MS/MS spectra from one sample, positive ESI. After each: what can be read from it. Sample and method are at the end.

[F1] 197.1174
pk 55.0548 12 = C4H7+ (loss of C7H10O3)
pk 67.0546 23 = C5H7+ (loss of C6H10O3)
pk 69.0703 8 = C5H9+ (loss of C6H8O3)
pk 71.0130 12 = C3H3O2+ (loss of C8H14O)
pk 79.0546 7 = C6H7+ (loss of C5H10O3)
pk 81.0338 24 = C5H5O+ (loss of C6H12O2)
pk 81.0699 22 = C6H9+ (loss of C5H8O3)
pk 83.0493 8 = C5H7O+ (loss of C6H10O2)
pk 83.0859 6 = C6H11+ (loss of C5H6O3)
pk 85.0286 10 = C4H5O2+ (loss of C7H12O)
pk 91.0542 26 = C7H7+ (loss of C4H10O3)
pk 93.0700 20 = C7H9+ (loss of C4H8O3)
pk 95.0493 16 = C6H7O+ (loss of C5H10O2)
pk 95.0856 10 = C7H11+ (loss of C4H6O3)
pk 97.0649 7 = C6H9O+ (loss of C5H8O2)
pk 105.0699 22 = C8H9+ (loss of C3H8O3)
pk 107.0856 48 = C8H11+ (loss of C3H6O3)
pk 109.1014 24 = C8H13+ (loss of C3H4O3)
pk 119.0857 13 = C9H11+ (loss of C2H6O3)
pk 123.0804 12 = C8H11O+ (loss of C3H6O2)
pk 133.1013 72
pk 135.1167 37
pk 137.0962 18 = C9H13O+ (loss of C2H4O2)
pk 151.1120 29 = C10H15O+ (loss of CH2O2)
pk 155.1065 22 = C9H15O2+ (loss of C2H2O)
pk 161.0960 39 = C11H13O+ (loss of 2 H2O)
pk 179.1066 100 = C11H15O2+ (loss of H2O)
pk 197.1172 99 = precursor
Best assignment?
Likely Loliolide, CC1(C)CC(O)CC2(C)OC(=O)C=C12 (C11H16O3, [M+H]+). RT = 3.2 min.
Ranked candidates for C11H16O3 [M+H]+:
  Loliolide, CC1(C)CC(O)CC2(C)OC(=O)C=C12 0.81
  something else 0.19

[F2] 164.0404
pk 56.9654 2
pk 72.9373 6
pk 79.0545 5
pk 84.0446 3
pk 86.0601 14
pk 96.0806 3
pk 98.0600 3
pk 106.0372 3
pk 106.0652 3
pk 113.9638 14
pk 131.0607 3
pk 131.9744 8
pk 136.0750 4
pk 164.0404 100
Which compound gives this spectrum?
Low-mass fragments fit 131.0607 C8H7N2+. RT = 3.0 min

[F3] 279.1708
pk 55.0547 6 = C4H7+
pk 72.0811 79 = C4H10N+
pk 86.0964 11 = C5H12N+ (loss of C10H11NO3)
pk 97.0646 4 = C6H9O+ (loss of C9H14N2O2)
pk 109.0649 4
pk 120.0808 100 = C8H10N+ (loss of C7H13NO3)
pk 132.1022 12 = C6H14NO2+ (loss of C9H9NO)
pk 163.0747 4 = C10H11O2+ (loss of C5H12N2O)
pk 180.1020 69 = C10H14NO2+ (loss of C5H9NO)
pk 219.1500 3
pk 279.1675 5 = precursor
Annotation?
Tentatively COC(=O)C(Cc1ccccc1)NC(=O)C(N)C(C)C or a related isomer (C15H22N2O3, [M+H]+). RT = 3.0 min.
Ranked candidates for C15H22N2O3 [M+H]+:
  COC(=O)C(Cc1ccccc1)NC(=O)C(N)C(C)C 0.59
  methyl 2-(2-aminopentanoylamino)-3-phenylpropanoate, CCCC(N)C(=O)NC(Cc1ccccc1)C(=O)OC 0.08
  something else 0.33

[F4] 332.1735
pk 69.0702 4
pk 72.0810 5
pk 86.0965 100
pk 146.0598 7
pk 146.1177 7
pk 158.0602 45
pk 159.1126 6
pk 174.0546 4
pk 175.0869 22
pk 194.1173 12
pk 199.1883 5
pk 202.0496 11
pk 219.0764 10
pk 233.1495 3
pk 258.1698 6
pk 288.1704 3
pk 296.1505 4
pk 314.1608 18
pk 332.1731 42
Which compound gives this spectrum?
Low-mass fragments fit 159.1126 C7H15N2O2+, 146.1177 C7H16NO2+, 86.0965 C5H12N+. Candidate ion formulas, none certain: C15H27ClN3O3+ 0.13. RT = 2.9 min

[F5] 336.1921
pk 72.0811 48 = C4H10N+
pk 86.0966 8 = C5H12N+
pk 120.0808 100 = C8H10N+
pk 129.1026 6 = C6H13N2O+
pk 132.1015 9 = C6H14NO2+
pk 157.0976 6 = C7H13N2O2+ (loss of C10H13NO2)
pk 177.1023 23 = C10H13N2O+ (loss of C7H13NO3)
pk 180.1019 65 = C10H14NO2+ (loss of C7H12N2O2)
pk 189.1232 7 = C8H17N2O3+ (loss of C9H9NO)
pk 205.0967 11 = C11H13N2O2+ (loss of C6H13NO2)
pk 237.1233 28 = C12H17N2O3+ (loss of C5H9NO)
pk 290.1746 5
pk 336.1875 5
Identity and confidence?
Ion C17H26N3O4+, likely [M+H]+ of C17H25N3O4; structure open. RT = 3.0 min.
Ranked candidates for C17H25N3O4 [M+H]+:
  COC(=O)C(Cc1ccccc1)NC(=O)CNC(=O)C(N)C(C)C (in silico) 0.07
  Phe-Ala-Val, CC(NC(=O)C(N)Cc1ccccc1)C(=O)NC(C(=O)O)C(C)C 0.04
  something else 0.89

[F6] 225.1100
pk 55.0547 6 = C4H7+ (loss of C6H11NaO4)
pk 67.0546 10 = C5H7+ (loss of C5H11NaO4)
pk 71.0495 19 = C4H7O+ (loss of C6H11NaO3)
pk 83.0494 7 = C5H7O+ (loss of C5H11NaO3)
pk 83.0855 10 = C6H11+ (loss of C4H7NaO4)
pk 93.0699 7 = C7H9+ (loss of C3H9NaO4)
pk 95.0491 7 = C6H7O+ (loss of C4H11NaO3)
pk 95.0858 10 = C7H11+ (loss of C3H7NaO4)
pk 97.0283 6 = C5H5O2+ (loss of C5H13NaO2)
pk 99.0442 85 = C5H7O2+ (loss of C5H11NaO2)
pk 105.0695 10 = C8H9+ (loss of C2H9NaO4)
pk 107.0856 24 = C8H11+ (loss of C2H7NaO4)
pk 109.0648 19 = C7H9O+ (loss of C3H9NaO3)
pk 109.1011 11 = C8H13+ (loss of C2H5NaO4)
pk 119.0855 6 = C9H11+ (loss of CH7NaO4)
pk 121.1011 9
pk 123.0802 14 = C8H11O+ (loss of C2H7NaO3)
pk 123.1167 7 = C9H15+ (loss of CH3NaO4)
pk 125.0962 7 = C8H13O+ (loss of C2H5NaO3)
pk 137.0960 7 = C9H13O+ (loss of CH5NaO3)
pk 147.1169 11
pk 149.0960 10 = C10H13O+ (loss of H5NaO3)
pk 165.0193 8
pk 165.1275 12
pk 167.1073 22 = C10H15O2+ (loss of H3NaO2)
pk 183.1378 28
pk 193.0128 20
pk 225.1101 100 = precursor
What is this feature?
Tentative composition C10H18NaO4+. This spectrum alone may not be enough to confirm it. RT = 3.1 min

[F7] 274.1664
pk 67.0545 1
pk 69.0701 1
pk 74.0603 4 = C3H8NO+
pk 79.0543 2 = C6H7+ (loss of C8H13N5O)
pk 83.0492 2 = C5H7O+ (loss of C9H13N5)
pk 84.0808 2 = C5H10N+ (loss of C9H10N4O)
pk 86.0966 2 = C5H12N+ (loss of C9H8N4O)
pk 87.0440 3
pk 93.0700 2 = C7H9+ (loss of C7H11N5O)
pk 95.0855 1
pk 98.0602 4 = C5H8NO+ (loss of C9H12N4)
pk 100.9177 1
pk 118.0866 3
pk 136.0620 30 = C5H6N5+ (loss of C9H14O)
pk 139.1117 13 = C9H15O+ (loss of C5H5N5)
pk 140.1069 4 = C8H14NO+ (loss of C6H6N4)
pk 144.1024 3
pk 156.1383 2
pk 160.8337 1
pk 161.1281 3
pk 178.0498 2
pk 182.1176 3
pk 188.1645 1
pk 200.1285 3
pk 214.1436 4
pk 224.1652 3
pk 249.1252 1
pk 274.1665 100 = precursor
What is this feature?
Tentative composition C14H20N5O+. Another ion of the same compound would help confirm this. RT = 3.2 min

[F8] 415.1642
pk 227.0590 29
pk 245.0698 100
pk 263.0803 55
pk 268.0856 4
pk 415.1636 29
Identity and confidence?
Candidate ion formulas, none certain: C17H27N4O6S+ 0.14. RT = 3.3 min

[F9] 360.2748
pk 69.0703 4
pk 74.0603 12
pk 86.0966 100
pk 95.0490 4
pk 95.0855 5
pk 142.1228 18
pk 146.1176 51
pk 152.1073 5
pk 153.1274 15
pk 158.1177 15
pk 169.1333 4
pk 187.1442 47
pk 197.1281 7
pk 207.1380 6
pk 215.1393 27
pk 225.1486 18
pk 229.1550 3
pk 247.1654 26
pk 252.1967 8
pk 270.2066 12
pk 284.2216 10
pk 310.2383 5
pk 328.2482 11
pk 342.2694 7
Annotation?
Mass differences fit CH4O to 328.2482. Low-mass fragments fit 158.1177 C8H16NO2+, 153.1274 C10H17O+, 146.1176 C7H16NO2+, 142.1228 C8H16NO+, 86.0966 C5H12N+, 74.0603 C3H8NO+. RT = 3.3 min

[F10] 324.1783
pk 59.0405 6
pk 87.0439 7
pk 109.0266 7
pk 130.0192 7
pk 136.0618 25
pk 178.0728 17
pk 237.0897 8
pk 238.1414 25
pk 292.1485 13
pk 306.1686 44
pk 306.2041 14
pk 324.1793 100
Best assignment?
Tentative composition C15H27NNaO5+. Another ion of the same compound would help confirm this. RT = 3.2 min

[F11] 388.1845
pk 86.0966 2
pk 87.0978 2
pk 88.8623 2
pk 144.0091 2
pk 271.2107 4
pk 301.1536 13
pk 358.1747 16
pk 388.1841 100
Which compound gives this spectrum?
Ion C18H27N3NaO5+, likely [M+Na]+ of C18H27N3O5; structure open. RT = 3.1 min

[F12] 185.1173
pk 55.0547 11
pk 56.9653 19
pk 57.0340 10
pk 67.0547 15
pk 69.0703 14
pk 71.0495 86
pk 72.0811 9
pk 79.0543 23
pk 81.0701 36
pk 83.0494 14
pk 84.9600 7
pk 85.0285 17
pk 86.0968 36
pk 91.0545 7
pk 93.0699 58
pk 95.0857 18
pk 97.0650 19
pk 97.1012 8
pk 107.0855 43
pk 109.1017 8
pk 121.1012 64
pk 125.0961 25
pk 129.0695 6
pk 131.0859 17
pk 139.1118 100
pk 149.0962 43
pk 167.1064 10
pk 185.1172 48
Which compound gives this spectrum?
Mass differences fit 2 H2O to 149.0962, CH2O2 to 139.1118, C2H4O2 to 125.0961. Low-mass fragments fit 139.1118 C9H15O+, 125.0961 C8H13O+, 107.0855 C8H11+, 97.1012 C7H13+, 97.0650 C6H9O+, 95.0857 C7H11+, 93.0699 C7H9+, 85.0285 C4H5O2+, 83.0494 C5H7O+, 81.0701 C6H9+, 79.0543 C6H7+, 71.0495 C4H7O+, 69.0703 C5H9+, 67.0547 C5H7+. RT = 3.1 min

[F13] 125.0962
pk 55.0184 14 = C3H3O+ (loss of C5H10)
pk 55.0548 88 = C4H7+ (loss of C4H6O)
pk 57.0340 3
pk 67.0546 18 = C5H7+ (loss of C3H6O)
pk 69.0338 6 = C4H5O+ (loss of C4H8)
pk 69.0702 24 = C5H9+ (loss of C3H4O)
pk 79.0544 26 = C6H7+ (loss of C2H6O)
pk 81.0701 48 = C6H9+ (loss of C2H4O)
pk 83.0493 12 = C5H7O+ (loss of C3H6)
pk 83.0857 10 = C6H11+ (loss of C2H2O)
pk 91.0542 4 = C7H7+ (loss of CH6O)
pk 97.1012 45 = C7H13+ (loss of CO)
pk 105.0699 3
pk 107.0855 21 = C8H11+ (loss of H2O)
pk 125.0961 100 = precursor
What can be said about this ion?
Ion C8H13O+, likely [M+H]+ of C8H12O; structure open. RT = 3.3 min

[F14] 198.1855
pk 55.0548 4 = C4H7+ (loss of C8H17NO)
pk 60.0813 4 = C3H10N+ (loss of C9H14O)
pk 67.0549 3 = C5H7+ (loss of C7H17NO)
pk 69.0702 31 = C5H9+ (loss of C7H15NO)
pk 71.0131 11
pk 72.0164 4
pk 84.0811 3 = C5H10N+ (loss of C7H14O)
pk 86.0966 18 = C5H12N+ (loss of C7H12O)
pk 91.0542 6 = C7H7+ (loss of C5H17NO)
pk 95.0604 5
pk 95.0854 14 = C7H11+ (loss of C5H13NO)
pk 108.0889 6
pk 110.0970 3 = C7H12N+ (loss of C5H12O)
pk 110.1048 4
pk 113.0966 3 = C7H13O+ (loss of C5H11N)
pk 128.1161 3
pk 130.1226 46 = C7H16NO+ (loss of C5H8)
pk 134.8244 3
pk 136.1201 3
pk 139.0506 5
pk 142.1226 5 = C8H16NO+ (loss of C4H8)
pk 156.1101 14
pk 162.0997 4
pk 170.1901 4 = C11H24N+ (loss of CO)
pk 178.1595 4
pk 180.1099 9
pk 180.1749 13 = C12H22N+ (loss of H2O)
pk 198.1853 100 = precursor
What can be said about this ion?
Ion C12H24NO+, likely [M+H]+ of C12H23NO; structure open. RT = 3.2 min

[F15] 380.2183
pk 72.0811 4 = C4H10N+
pk 74.0602 21 = C3H8NO+
pk 86.0965 25 = C5H12N+
pk 120.0808 100 = C8H10N+
pk 132.1019 15 = C6H14NO2+
pk 136.0617 17
pk 136.0757 7 = C8H10NO+
pk 152.0568 76
pk 162.0774 30
pk 176.1071 84 = C11H14NO+
pk 186.0918 11 = C12H12NO+ (loss of C7H18N2O4)
pk 187.1439 8 = C9H19N2O2+ (loss of C10H11NO3)
pk 197.1285 4
pk 215.1391 5 = C10H19N2O3+ (loss of C9H11NO2)
pk 221.1286 47 = C12H17N2O2+ (loss of C7H13NO3)
pk 231.1124 4
pk 233.1498 22 = C10H21N2O4+ (loss of C9H9NO)
pk 249.1236 32 = C13H17N2O3+ (loss of C6H13NO2)
pk 267.1685 3
pk 269.0449 3
pk 284.0550 6
pk 333.9066 3
pk 341.0946 3
pk 362.1807 5
What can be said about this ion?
Tentatively Phe-Leu-Thr, CC(C)CC(NC(=O)C(N)Cc1ccccc1)C(=O)NC(C(=O)O)C(C)O or a related isomer (C19H29N3O5, [M+H]+). RT = 3.1 min

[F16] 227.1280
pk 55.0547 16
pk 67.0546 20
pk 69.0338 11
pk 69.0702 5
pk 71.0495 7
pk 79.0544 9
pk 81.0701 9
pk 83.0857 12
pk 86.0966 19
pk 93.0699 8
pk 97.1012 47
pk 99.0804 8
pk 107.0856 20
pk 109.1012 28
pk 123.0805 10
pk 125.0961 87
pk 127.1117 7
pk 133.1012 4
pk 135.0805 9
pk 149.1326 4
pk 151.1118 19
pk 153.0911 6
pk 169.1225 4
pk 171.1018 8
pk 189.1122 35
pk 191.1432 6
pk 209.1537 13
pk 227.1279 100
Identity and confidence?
Mass differences fit C6H10O4 to 81.0701. Low-mass fragments fit 171.1018 C9H15O3+, 169.1225 C10H17O2+, 153.0911 C9H13O2+, 151.1118 C10H15O+, 135.0805 C9H11O+, 127.1117 C8H15O+, 125.0961 C8H13O+, 123.0805 C8H11O+, 109.1012 C8H13+, 107.0856 C8H11+, 99.0804 C6H11O+, 97.1012 C7H13+, 93.0699 C7H9+, 86.0966 C5H12N+, 83.0857 C6H11+, 81.0701 C6H9+, 79.0544 C6H7+, 71.0495 C4H7O+, 69.0702 C5H9+, 69.0338 C4H5O+, 67.0546 C5H7+. RT = 3.0 min

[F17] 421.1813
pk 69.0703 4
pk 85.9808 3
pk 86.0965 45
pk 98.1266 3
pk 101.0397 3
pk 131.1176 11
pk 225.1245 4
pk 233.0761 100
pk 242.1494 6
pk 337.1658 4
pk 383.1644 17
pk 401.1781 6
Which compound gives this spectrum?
Low-mass fragments fit 131.1176 C6H15N2O+, 86.0965 C5H12N+. RT = 3.3 min

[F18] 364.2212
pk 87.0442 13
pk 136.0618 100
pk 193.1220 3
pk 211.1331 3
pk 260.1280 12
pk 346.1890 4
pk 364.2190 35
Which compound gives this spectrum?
The ion is C17H31N3NaO4+. Another ion of the same compound would help confirm this. RT = 2.9 min

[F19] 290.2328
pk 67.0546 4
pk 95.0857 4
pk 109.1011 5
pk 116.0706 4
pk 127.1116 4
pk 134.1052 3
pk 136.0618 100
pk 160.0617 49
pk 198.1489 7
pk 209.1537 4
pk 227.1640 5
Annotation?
Low-mass fragments fit 136.0618 C5H6N5+. RT = 3.0 min

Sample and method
Source given for the study: environmental samples
Instrument: Q Exactive
Method: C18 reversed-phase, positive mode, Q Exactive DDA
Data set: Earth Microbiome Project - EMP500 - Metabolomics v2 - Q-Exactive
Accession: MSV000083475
